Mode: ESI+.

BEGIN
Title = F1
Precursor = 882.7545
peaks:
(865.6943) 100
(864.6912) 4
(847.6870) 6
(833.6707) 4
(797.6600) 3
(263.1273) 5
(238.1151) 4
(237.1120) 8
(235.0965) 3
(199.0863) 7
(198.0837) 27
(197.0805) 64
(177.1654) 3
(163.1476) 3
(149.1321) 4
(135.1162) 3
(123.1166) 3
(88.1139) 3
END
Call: The ion is C56H100NO6+. This scan alone may not settle the call. Eluted at 9.8 min.

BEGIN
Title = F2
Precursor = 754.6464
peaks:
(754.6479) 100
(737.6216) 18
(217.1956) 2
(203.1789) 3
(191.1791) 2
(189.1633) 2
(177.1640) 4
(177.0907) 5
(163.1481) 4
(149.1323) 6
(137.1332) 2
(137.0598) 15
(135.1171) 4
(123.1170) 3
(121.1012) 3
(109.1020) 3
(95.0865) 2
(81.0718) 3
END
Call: C52H84NO2+; most likely C52H80O2 as [M+NH4]+. No structure assigned. Likely class: Prenol lipids. Eluted at 9.1 min.
Peak assignments: 754.6479: C52H84NO2+ (precursor); 737.6216: C52H81O2+ (NH3 lost); 217.1956: C16H25+; 203.1789: C15H23+; 191.1791: C14H23+; 189.1633: C14H21+; 177.1640: C13H21+; 177.0907: C11H13O2+; 163.1481: C12H19+; 149.1323: C11H17+; 137.1332: C10H17+; 137.0598: C8H9O2+; 135.1171: C10H15+; 123.1170: C9H15+; 121.1012: C9H13+; 109.1020: C8H13+; 95.0865: C7H11+
Ranked candidates for C52H80O2 [M+NH4]+: 29% 2-methoxy-6-(all-trans-nonaprenyl)phenol, COc1cccc(CC=C(C)CCC=C(C)CCC=C(C)CCC=C(C)CCC=C(C)CCC=C(C)CCC=C(C)CCC=C(C)CCC=C(C)C)c1O; 15% 2-methyl-6-all-trans-nonaprenyl-1,4-benzoquinone, CC(C)=CCCC(C)=CCCC(C)=CCCC(C)=CCCC(C)=CCCC(C)=CCCC(C)=CCCC(C)=CCCC(C)=CCc1cc(O)cc(C)c1O; 56% not listed

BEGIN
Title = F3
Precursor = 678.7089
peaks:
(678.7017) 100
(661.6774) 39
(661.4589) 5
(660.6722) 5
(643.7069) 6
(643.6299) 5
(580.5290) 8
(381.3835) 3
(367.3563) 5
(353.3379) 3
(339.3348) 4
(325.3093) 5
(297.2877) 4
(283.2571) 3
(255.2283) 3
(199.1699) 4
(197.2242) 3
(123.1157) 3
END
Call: Candidate ion formulas, none certain: C45H92NO2+, score 0.32. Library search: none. Eluted at 9.7 min.

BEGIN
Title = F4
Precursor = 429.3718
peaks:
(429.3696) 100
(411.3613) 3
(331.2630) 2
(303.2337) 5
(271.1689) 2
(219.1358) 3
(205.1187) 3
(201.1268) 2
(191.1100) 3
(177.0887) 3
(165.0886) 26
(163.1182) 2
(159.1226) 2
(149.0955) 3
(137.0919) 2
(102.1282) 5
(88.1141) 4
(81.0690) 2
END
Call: The ion is C29H49O2+. Eluted at 9.2 min.

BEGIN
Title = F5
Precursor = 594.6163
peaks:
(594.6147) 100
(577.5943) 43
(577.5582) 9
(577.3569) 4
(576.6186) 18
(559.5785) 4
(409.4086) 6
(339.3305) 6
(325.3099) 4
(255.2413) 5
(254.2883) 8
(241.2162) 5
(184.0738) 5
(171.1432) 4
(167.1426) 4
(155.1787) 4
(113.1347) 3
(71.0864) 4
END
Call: Best ion formula, uncertain: C39H80NO2+. Eluted at 8.8 min.

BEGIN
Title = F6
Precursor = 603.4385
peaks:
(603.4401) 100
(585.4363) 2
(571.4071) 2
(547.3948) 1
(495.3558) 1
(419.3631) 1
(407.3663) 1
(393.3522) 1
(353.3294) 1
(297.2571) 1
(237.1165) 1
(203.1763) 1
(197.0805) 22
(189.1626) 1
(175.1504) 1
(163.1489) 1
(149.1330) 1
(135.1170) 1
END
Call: Fragments with one fitting formula: 163.1489 C12H19+, 149.1330 C11H17+. No confident formula. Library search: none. Eluted at 9.4 min.

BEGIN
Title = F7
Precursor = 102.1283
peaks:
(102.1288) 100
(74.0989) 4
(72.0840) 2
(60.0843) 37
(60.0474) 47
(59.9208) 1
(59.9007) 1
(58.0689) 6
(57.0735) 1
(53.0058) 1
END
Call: Best ion formula, uncertain: C6H16N+. Eluted at 9.1 min.

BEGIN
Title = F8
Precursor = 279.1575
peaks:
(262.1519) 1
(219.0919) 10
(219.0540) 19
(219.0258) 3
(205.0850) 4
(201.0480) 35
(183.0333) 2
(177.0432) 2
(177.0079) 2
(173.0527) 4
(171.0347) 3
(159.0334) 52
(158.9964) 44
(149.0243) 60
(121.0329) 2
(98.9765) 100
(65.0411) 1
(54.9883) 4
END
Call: Probably not a sample metabolite as such: calcium adduct ion, CaC10H27N2O4+. Eluted at 8.8 min.

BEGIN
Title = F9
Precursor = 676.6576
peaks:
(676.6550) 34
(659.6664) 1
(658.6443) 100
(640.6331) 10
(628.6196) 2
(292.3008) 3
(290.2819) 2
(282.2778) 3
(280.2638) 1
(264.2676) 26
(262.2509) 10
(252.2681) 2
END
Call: The ion is C44H86NO3+. This scan alone may not settle the call. Eluted at 8.9 min.

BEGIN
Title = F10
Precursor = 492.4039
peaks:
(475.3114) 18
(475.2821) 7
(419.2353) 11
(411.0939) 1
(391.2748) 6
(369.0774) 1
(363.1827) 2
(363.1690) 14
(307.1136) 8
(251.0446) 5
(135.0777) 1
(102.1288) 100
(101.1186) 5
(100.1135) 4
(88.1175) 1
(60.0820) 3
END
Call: Fragments with one fitting formula: 102.1288 C6H16N+. Candidate ion formulas, none certain: C30H54NO4+, score 0.16. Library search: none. Eluted at 8.8 min.

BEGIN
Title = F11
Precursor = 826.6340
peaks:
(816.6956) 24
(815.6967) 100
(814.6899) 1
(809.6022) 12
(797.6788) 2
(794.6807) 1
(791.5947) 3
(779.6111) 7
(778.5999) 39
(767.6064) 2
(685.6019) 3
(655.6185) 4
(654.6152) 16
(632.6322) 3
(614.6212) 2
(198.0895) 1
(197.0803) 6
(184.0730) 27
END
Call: Best ion formula, uncertain: C47H89NO8P+. This scan alone may not settle the call. Much of the strong signal is not assigned to this ion. Eluted at 8.3 min.

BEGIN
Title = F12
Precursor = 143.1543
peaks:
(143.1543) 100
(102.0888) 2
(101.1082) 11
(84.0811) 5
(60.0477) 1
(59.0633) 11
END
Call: C8H19N2+; most likely C8H18N2 as [M+H]+. No structure assigned. Likely class: Organonitrogen compounds. Eluted at 8.9 min.
Peak assignments: 143.1543: C8H19N2+ (precursor); 101.1082: C5H13N2+ (C3H6 lost); 84.0811: C5H10N+ (C3H9N lost)
Ranked candidates for C8H18N2 [M+H]+: 6% N,N'-di(propan-2-yl)ethene-1,2-diamine, CC(C)NC=CNC(C)C; 6% N,N'-di(propan-2-yl)ethanimidamide, CC(=NC(C)C)NC(C)C; 88% not listed

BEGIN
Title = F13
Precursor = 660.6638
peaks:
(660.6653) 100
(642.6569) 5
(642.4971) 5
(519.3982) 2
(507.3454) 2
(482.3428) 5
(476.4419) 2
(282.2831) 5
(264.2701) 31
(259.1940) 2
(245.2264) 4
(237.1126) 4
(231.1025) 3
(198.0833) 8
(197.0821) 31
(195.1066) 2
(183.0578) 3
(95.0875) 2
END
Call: The ion is C44H86NO2+. Eluted at 9.3 min.

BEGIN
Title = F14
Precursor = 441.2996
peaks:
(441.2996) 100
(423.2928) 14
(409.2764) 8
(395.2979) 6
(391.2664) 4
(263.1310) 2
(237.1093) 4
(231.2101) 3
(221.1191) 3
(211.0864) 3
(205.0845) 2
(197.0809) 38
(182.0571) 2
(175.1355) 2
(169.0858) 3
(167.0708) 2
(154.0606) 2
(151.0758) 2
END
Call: Best ion formula, uncertain: C28H41O4+. Eluted at 9.4 min.
Peak assignments: 441.2996: C28H41O4+ (precursor); 423.2928: C28H39O3+ (H2O lost); 409.2764: C27H37O3+ (CH4O lost); 395.2979: C27H39O2+ (CH2O2 lost); 391.2664: C27H35O2+ (CH6O2 lost); 231.2101: C17H27+; 221.1191: C13H17O3+; 197.0809: C10H13O4+; 169.0858: C9H13O3+; 167.0708: C9H11O3+; 151.0758: C9H11O2+
Ranked candidates for C28H40O4 [M+H]+: 29% CCCCCC=CCC=CCC=CCC=CCCCC1=C(C)C(=O)C(OC)=C(OC)C1=O; 71% not listed

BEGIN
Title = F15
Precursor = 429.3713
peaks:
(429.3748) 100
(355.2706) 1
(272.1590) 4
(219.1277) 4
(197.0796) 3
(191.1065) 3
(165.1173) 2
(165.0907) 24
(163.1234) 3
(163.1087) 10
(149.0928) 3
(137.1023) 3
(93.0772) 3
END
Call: The ion is C29H49O2+. Eluted at 8.8 min.

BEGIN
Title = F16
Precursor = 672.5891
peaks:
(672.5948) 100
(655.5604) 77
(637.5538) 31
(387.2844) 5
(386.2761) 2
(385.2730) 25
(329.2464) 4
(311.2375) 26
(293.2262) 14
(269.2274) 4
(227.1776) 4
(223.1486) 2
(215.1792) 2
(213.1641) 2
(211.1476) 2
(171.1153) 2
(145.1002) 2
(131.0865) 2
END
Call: The ion is C43H78NO4+. Eluted at 8.4 min.

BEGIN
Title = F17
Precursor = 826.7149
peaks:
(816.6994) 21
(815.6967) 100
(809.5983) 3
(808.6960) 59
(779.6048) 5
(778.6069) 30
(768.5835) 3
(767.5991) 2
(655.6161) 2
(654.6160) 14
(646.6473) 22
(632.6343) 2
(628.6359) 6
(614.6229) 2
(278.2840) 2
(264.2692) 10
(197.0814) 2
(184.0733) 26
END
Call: The ion is C49H96NO8+. This scan alone may not settle the call. Eluted at 8.5 min.

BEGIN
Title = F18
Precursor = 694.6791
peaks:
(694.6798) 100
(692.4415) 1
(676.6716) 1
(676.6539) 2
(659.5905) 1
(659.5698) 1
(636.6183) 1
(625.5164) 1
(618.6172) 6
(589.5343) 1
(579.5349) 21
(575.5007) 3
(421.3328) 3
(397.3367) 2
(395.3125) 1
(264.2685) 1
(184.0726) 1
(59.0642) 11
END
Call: Reads as inorganic or metal-containing ion. This scan alone may not settle the call. Eluted at 8.7 min.

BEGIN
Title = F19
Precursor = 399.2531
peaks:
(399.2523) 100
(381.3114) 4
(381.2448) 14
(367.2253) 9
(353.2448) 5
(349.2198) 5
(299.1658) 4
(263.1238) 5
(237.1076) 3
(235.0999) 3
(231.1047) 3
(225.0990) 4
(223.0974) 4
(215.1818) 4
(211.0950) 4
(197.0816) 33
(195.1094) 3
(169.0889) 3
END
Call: The ion is C25H35O4+. This scan alone may not settle the call. Eluted at 9.4 min.
Peak assignments: 399.2523: C25H35O4+ (precursor); 381.2448: C25H33O3+ (H2O lost); 367.2253: C24H31O3+ (CH4O lost); 299.1658: C19H23O3+ (C6H12O lost); 223.0974: C12H15O4+ (C13H20 lost); 197.0816: C10H13O4+

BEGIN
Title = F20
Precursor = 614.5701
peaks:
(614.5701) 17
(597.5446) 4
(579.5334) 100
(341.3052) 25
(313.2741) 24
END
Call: C37H76NO5+; most likely C37H72O5 as [M+NH4]+. No structure assigned. Likely class: Glycerolipids. Eluted at 8.4 min.
Peak assignments: 614.5701: C37H76NO5+ (precursor); 579.5334: C37H71O4+ (H2O + NH3 lost); 341.3052: C21H41O3+; 313.2741: C19H37O3+

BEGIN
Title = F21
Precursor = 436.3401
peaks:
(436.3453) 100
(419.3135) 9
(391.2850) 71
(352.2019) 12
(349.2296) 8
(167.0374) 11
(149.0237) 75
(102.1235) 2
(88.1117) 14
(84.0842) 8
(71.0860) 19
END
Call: C26H46NO4+; most likely C26H42O4 as [M+NH4]+. No structure assigned. This scan alone may not settle the call. Eluted at 9.7 min.
Peak assignments: 436.3453: C26H46NO4+ (precursor); 419.3135: C26H43O4+ (NH3 lost); 391.2850: C24H39O4+ (C2H7N lost); 149.0237: C8H5O3+; 71.0860: C5H11+

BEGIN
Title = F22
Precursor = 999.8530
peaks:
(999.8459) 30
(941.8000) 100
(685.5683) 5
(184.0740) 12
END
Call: Best ion formula, uncertain: C58H115N2O10+. Eluted at 9.2 min.
Peak assignments: 999.8459: C58H115N2O10+ (precursor); 941.8000: C56H109O10+ (C2H6N2 lost); 685.5683: C39H77N2O7+

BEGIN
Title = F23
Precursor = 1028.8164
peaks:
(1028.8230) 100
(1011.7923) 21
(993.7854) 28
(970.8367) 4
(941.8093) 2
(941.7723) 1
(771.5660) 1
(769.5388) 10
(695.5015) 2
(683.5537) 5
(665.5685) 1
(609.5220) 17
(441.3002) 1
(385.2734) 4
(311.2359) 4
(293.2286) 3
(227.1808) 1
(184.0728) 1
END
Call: Precursor loses NH3 to 1011.7923, H2O + NH3 to 993.7854. No confident formula. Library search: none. Eluted at 9.7 min.

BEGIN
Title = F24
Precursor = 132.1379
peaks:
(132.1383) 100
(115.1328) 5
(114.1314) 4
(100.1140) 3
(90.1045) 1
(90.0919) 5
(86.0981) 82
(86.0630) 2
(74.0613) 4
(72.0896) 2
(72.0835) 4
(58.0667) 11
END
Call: The ion is C7H18NO+. This scan alone may not settle the call. Eluted at 8.8 min.

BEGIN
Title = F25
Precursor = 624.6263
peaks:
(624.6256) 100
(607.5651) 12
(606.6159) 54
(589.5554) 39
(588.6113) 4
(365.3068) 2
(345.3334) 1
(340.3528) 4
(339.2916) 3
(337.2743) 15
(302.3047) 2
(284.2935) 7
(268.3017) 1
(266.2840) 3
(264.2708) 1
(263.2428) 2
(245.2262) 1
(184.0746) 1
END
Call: Tentatively the lipid Cer 40:0;O2 (C40H81NO3, [M+H]+). Eluted at 8.7 min.

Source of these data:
Sample origin: Mus musculus
Study design: Lipidomics of plasma, kidney, sciatic nerve and retina from control (db/m) and diabetic (db/db) mice. The study compares diabetic with control animals within each tissue to look at microvascular complications.
Material: kidney
Enos background: +/+
Health: control
Genotype: db/m
Study: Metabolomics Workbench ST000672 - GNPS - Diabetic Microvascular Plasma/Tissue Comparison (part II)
